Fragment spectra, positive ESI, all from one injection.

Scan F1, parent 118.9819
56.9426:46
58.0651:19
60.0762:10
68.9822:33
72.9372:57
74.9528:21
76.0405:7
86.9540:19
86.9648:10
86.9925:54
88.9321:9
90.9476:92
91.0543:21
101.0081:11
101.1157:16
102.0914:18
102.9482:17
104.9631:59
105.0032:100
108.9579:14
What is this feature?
Reads as inorganic or metal-containing ion. This scan alone may not settle the call. Confidence 0.78. Retention time: 194 s.

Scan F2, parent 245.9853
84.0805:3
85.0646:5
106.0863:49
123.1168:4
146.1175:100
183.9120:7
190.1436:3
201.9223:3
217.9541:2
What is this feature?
Reads as inorganic or metal-containing ion. This scan alone may not settle the call. Confidence 0.78. Retention time: 196 s.

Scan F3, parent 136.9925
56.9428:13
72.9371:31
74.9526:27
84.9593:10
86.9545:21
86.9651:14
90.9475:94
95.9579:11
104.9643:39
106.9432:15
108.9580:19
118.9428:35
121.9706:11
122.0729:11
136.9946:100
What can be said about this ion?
Reads as inorganic or metal-containing ion. Confidence 0.80. Retention time: 195 s.

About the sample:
Sample origin: Mus musculus
Mass spectrometer: Q Exactive HF
Material: pancreatic islets
Dataset: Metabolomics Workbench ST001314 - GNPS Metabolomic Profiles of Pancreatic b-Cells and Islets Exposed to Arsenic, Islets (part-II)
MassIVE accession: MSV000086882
